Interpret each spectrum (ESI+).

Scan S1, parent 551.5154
x=282.2779 y=10000 C18H36NO+
x=551.5131 y=9766 C34H67N2O3+ precursor
x=296.2587 y=6533 C18H34NO2+
x=295.2735 y=4500 C18H35N2O+
x=313.2849 y=3191 C18H37N2O2+
x=299.3094 y=3037
x=535.5164 y=1881
x=281.2948 y=1790 C18H37N2+
x=314.2921 y=951
x=297.2650 y=941
x=283.2882 y=798
x=300.3188 y=777
x=280.2713 y=757
x=534.5178 y=613
x=121.0998 y=562
x=117.0907 y=532 C6H13O2+
x=310.3114 y=409 C20H40NO+
x=533.4995 y=399
Result: Tentative composition C34H67N2O3+. It comes off at 8.1 min.

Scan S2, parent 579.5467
x=579.5469 y=10000 C36H71N2O3+ precursor
x=282.2806 y=6382 C18H36NO+
x=324.2921 y=5117 C20H38NO2+
x=563.5532 y=3330
x=310.3110 y=2389 C20H40NO+
x=299.3067 y=2318 C18H39N2O+
x=280.2637 y=2247 C18H34NO+
x=281.2963 y=1893 C18H37N2+
x=341.3193 y=1617 C20H41N2O2+
x=283.2829 y=1604
x=323.3079 y=1388 C20H39N2O+
x=564.5543 y=1130
x=308.2922 y=1050
x=327.3378 y=838 C20H43N2O+
x=281.2700 y=784
x=279.2829 y=572
x=297.2926 y=532 C18H37N2O+
x=300.3095 y=408
Result: Likely formula C36H70N2O3 ([M+H]+, ion C36H71N2O3+). It comes off at 8.6 min.
Candidates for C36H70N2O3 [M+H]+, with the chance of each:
- CCCCCCCCCCCCCCCC(=O)NCCN(C(C)=O)C(=O)CCCCCCCCCCCCCCC (in silico), p=0.13
- CCCCCCCCCCCCCCCC(=O)N(CCNC(C)=O)C(=O)CCCCCCCCCCCCCCC (in silico), p=0.03
- other, p=0.84

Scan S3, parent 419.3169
x=149.0245 y=10000 C8H5O3+
x=167.0367 y=3796
x=85.1024 y=3594 C6H13+
x=127.1486 y=2474 C9H19+
x=86.1035 y=1152
x=120.0770 y=779
x=284.1257 y=779
x=195.0998 y=712
x=195.0692 y=644
x=401.3565 y=610
x=222.2409 y=576
x=398.9060 y=576
x=417.3168 y=576
x=403.2771 y=475
x=417.3768 y=441
Result: Tentatively Diisononyl phthalate, CC(C)CCCCCCOC(=O)c1ccccc1C(=O)OCCCCCCC(C)C or a related isomer (C26H42O4, [M+H]+). Class: Benzene and substituted derivatives. A better scan would help confirm this. It comes off at 7.9 min.
Candidates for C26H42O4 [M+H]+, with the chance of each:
- Diisononyl phthalate, CC(C)CCCCCCOC(=O)c1ccccc1C(=O)OCCCCCCC(C)C, p=0.39
- Bis(3,5,5-trimethylhexyl) phthalate, CC(CCOC(=O)c1ccccc1C(=O)OCCC(C)CC(C)(C)C)CC(C)(C)C, p=0.06
- Di(2,6-dimethyl-4-heptyl) phthalate, CC(C)CC(CC(C)C)OC(=O)c1ccccc1C(=O)OC(CC(C)C)CC(C)C, p=0.03
- bis(4,6-dimethylheptyl) benzene-1,2-dicarboxylate, CC(C)CC(C)CCCOC(=O)c1ccccc1C(=O)OCCCC(C)CC(C)C, p=0.03
- other, p=0.49

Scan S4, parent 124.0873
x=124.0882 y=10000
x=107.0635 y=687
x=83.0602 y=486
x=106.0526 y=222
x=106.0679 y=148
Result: Ion formula C6H10N3+; adduct and structure open. It comes off at 8.1 min.

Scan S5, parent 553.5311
x=282.2806 y=10000 C18H36NO+
x=280.2650 y=4578 C18H34NO+
x=535.5245 y=3616 C34H67N2O2+ (loss of H2O)
x=297.2913 y=2910 C18H37N2O+
x=551.5126 y=2771
x=283.2824 y=2324
x=279.2834 y=2159
x=281.2596 y=1877 C17H33N2O+
x=536.5341 y=1620
x=550.6196 y=1478
x=553.5264 y=1455 C34H69N2O3+ precursor
x=281.3004 y=1361
x=296.2581 y=1127 C18H34NO2+
x=299.3090 y=986
x=134.0948 y=963
x=297.2389 y=963
x=295.2734 y=751 C18H35N2O+
x=166.0854 y=704
Result: Likely formula C34H68N2O3 ([M+H]+, ion C34H69N2O3+). It comes off at 8.0 min.

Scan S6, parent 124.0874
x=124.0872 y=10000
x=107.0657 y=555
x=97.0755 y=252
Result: Ion formula C6H10N3+; adduct and structure open. A better scan would help confirm this. It comes off at 8.0 min.

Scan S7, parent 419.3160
x=149.0237 y=10000 C8H5O3+
x=85.1008 y=7798 C6H13+
x=127.1482 y=3376 C9H19+
x=167.0357 y=1703 C8H7O4+
x=168.0413 y=1263 C8H8O4+•
x=150.0303 y=911
x=417.2900 y=734
x=86.1055 y=676
x=121.0295 y=573 C7H5O2+
x=203.1774 y=441
x=211.1449 y=411
x=128.1559 y=382
x=125.0593 y=367
x=293.1563 y=367
x=293.1741 y=367
x=227.1232 y=352
x=123.1170 y=323
x=235.1363 y=323
Result: Tentatively Diisononyl phthalate, CC(C)CCCCCCOC(=O)c1ccccc1C(=O)OCCCCCCC(C)C or a related isomer (C26H42O4, [M+H]+). Class: Benzene and substituted derivatives. It comes off at 8.0 min.
Candidates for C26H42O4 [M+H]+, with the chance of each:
- Diisononyl phthalate, CC(C)CCCCCCOC(=O)c1ccccc1C(=O)OCCCCCCC(C)C, p=0.42
- Bis(3,5,5-trimethylhexyl) phthalate, CC(CCOC(=O)c1ccccc1C(=O)OCCC(C)CC(C)(C)C)CC(C)(C)C, p=0.06
- Di(2,6-dimethyl-4-heptyl) phthalate, CC(C)CC(CC(C)C)OC(=O)c1ccccc1C(=O)OC(CC(C)C)CC(C)C, p=0.03
- bis(4,6-dimethylheptyl) benzene-1,2-dicarboxylate, CC(C)CC(C)CCCOC(=O)c1ccccc1C(=O)OCCCC(C)CC(C)C, p=0.03
- other, p=0.46

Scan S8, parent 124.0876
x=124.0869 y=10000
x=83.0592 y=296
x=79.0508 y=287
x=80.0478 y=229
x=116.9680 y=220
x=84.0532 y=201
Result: Ion formula C6H10N3+; adduct and structure open. It comes off at 8.0 min.

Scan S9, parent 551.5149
x=551.5128 y=10000 C34H67N2O3+ precursor
x=282.2817 y=7725 C18H36NO+
x=296.2585 y=6899 C18H34NO2+
x=299.3052 y=3918 C18H39N2O+
x=295.2787 y=3198
x=313.2880 y=3083 C18H37N2O2+
x=281.2964 y=2354 C18H37N2+
x=283.2821 y=1992
x=535.5276 y=1527
x=300.3056 y=1318
x=280.2657 y=1119 C18H34NO+
x=297.2671 y=920
x=279.2817 y=797 C18H35N2+
x=299.3416 y=607 C19H43N2+
x=534.5167 y=370
x=311.2911 y=360
x=536.5187 y=351
x=283.1028 y=341
Result: Tentative composition C34H67N2O3+. It comes off at 8.1 min.

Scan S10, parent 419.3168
x=149.0245 y=10000 C8H5O3+
x=85.1005 y=8105 C6H13+
x=127.1475 y=2747 C9H19+
x=167.0326 y=1576
x=150.0217 y=1422
x=128.1532 y=600
x=86.1103 y=391
x=168.0755 y=391
x=110.1070 y=349
x=403.1843 y=349
x=83.0843 y=335
x=250.9656 y=335
x=417.3998 y=335
x=121.0298 y=321
x=126.0312 y=321
x=417.2765 y=321
x=302.2426 y=307
x=405.0466 y=307
Result: Tentatively Diisononyl phthalate, CC(C)CCCCCCOC(=O)c1ccccc1C(=O)OCCCCCCC(C)C or a related isomer (C26H42O4, [M+H]+). Class: Benzene and substituted derivatives. A better scan would help confirm this. It comes off at 8.0 min.
Candidates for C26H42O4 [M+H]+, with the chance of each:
- Diisononyl phthalate, CC(C)CCCCCCOC(=O)c1ccccc1C(=O)OCCCCCCC(C)C, p=0.39
- Bis(3,5,5-trimethylhexyl) phthalate, CC(CCOC(=O)c1ccccc1C(=O)OCCC(C)CC(C)(C)C)CC(C)(C)C, p=0.06
- Di(2,6-dimethyl-4-heptyl) phthalate, CC(C)CC(CC(C)C)OC(=O)c1ccccc1C(=O)OC(CC(C)C)CC(C)C, p=0.03
- bis(4,6-dimethylheptyl) benzene-1,2-dicarboxylate, CC(C)CC(C)CCCOC(=O)c1ccccc1C(=O)OCCCC(C)CC(C)C, p=0.03
- other, p=0.49

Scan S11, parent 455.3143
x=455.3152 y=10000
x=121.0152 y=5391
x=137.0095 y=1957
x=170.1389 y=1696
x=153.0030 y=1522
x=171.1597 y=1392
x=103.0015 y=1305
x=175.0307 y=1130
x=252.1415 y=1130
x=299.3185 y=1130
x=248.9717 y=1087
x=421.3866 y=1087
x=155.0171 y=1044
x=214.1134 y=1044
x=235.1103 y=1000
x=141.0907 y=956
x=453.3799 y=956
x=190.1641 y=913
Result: Tentative composition C27H44NaO4+. Another ion of the same compound would help confirm this. Much of the strong signal is not assigned to this ion. It comes off at 8.2 min.

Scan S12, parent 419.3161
x=149.0233 y=10000 C8H5O3+
x=85.0990 y=5210
x=150.0253 y=1820
x=127.1479 y=1372 C9H19+
x=279.1662 y=898
x=127.1673 y=723
x=148.9816 y=723
x=86.1028 y=648
x=167.0342 y=648 C8H7O4+
x=319.1424 y=648
x=137.0579 y=623
x=83.0899 y=524
x=417.2324 y=499
x=277.0118 y=474
x=294.1167 y=474
x=417.3129 y=474
x=256.9483 y=374
x=293.1580 y=374
Result: Tentatively Diisononyl phthalate, CC(C)CCCCCCOC(=O)c1ccccc1C(=O)OCCCCCCC(C)C or a related isomer (C26H42O4, [M+H]+). Class: Benzene and substituted derivatives. A better scan would help confirm this. It comes off at 8.0 min.
Candidates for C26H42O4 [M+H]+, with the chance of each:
- Diisononyl phthalate, CC(C)CCCCCCOC(=O)c1ccccc1C(=O)OCCCCCCC(C)C, p=0.39
- Bis(3,5,5-trimethylhexyl) phthalate, CC(CCOC(=O)c1ccccc1C(=O)OCCC(C)CC(C)(C)C)CC(C)(C)C, p=0.06
- Di(2,6-dimethyl-4-heptyl) phthalate, CC(C)CC(CC(C)C)OC(=O)c1ccccc1C(=O)OC(CC(C)C)CC(C)C, p=0.03
- bis(4,6-dimethylheptyl) benzene-1,2-dicarboxylate, CC(C)CC(C)CCCOC(=O)c1ccccc1C(=O)OCCCC(C)CC(C)C, p=0.03
- other, p=0.49

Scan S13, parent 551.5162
x=551.5132 y=10000 C34H67N2O3+ precursor
x=282.2802 y=8379 C18H36NO+
x=296.2595 y=3821 C18H34NO2+
x=299.3082 y=3196 C18H39N2O+
x=295.2759 y=2854 C18H35N2O+
x=313.2870 y=2642 C18H37N2O2+
x=535.5204 y=2627
x=281.2978 y=1520 C18H37N2+
x=283.2832 y=1300
x=280.2601 y=1094
x=297.2712 y=646
x=536.5258 y=604
x=300.3109 y=568
x=314.2858 y=568
x=150.1279 y=369 C10H16N+
x=95.0896 y=348
x=279.2831 y=284
x=120.0824 y=249
Result: Tentative composition C34H67N2O3+. A better scan would help confirm this. It comes off at 8.1 min.

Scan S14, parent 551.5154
x=282.2803 y=10000 C18H36NO+
x=551.5141 y=5845 C34H67N2O3+ precursor
x=296.2594 y=5176 C18H34NO2+
x=535.5253 y=3015
x=281.3008 y=2462
x=299.3088 y=2345 C18H39N2O+
x=283.2817 y=2010
x=295.2781 y=1959
x=280.2660 y=1943 C18H34NO+
x=298.2796 y=1172
x=297.2623 y=1005
x=313.2815 y=988
x=536.5254 y=787
x=297.2866 y=737
x=225.0450 y=704
x=281.2659 y=687
x=98.1047 y=569
x=486.3642 y=569
Result: Tentative composition C34H67N2O3+. A better scan would help confirm this. It comes off at 8.0 min.

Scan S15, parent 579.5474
x=579.5465 y=10000 C36H71N2O3+ precursor
x=282.2812 y=7095 C18H36NO+
x=324.2911 y=4072 C20H38NO2+
x=299.3092 y=2522
x=323.3066 y=2455 C20H39N2O+
x=563.5518 y=1859
x=341.3178 y=1812 C20H41N2O2+
x=281.2932 y=1692
x=325.2931 y=1089
x=283.2868 y=981
x=280.2610 y=787
x=308.2947 y=719 C20H38NO+
x=310.3150 y=719
x=564.5596 y=632
x=535.5287 y=588
x=300.3108 y=572
x=342.3199 y=544
x=307.3088 y=350
Result: Likely formula C36H70N2O3 ([M+H]+, ion C36H71N2O3+). It comes off at 8.6 min.
Candidates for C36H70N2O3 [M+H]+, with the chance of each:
- CCCCCCCCCCCCCCCC(=O)NCCN(C(C)=O)C(=O)CCCCCCCCCCCCCCC (in silico), p=0.13
- CCCCCCCCCCCCCCCC(=O)N(CCNC(C)=O)C(=O)CCCCCCCCCCCCCCC (in silico), p=0.03
- other, p=0.84

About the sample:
Species named by the depositors: Homo sapiens
Acquired on: maXis
Study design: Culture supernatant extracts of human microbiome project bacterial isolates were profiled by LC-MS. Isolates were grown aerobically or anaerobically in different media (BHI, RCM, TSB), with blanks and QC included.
Material: culture supernatant
Extract: SPE, 100% methanol elution
Medium: brain heart infusion broth
Strain: Lactobacillus crispatus EX533959VC07
Method: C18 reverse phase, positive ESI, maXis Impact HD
Setting: aerobic
Dataset: HMP cultures full set
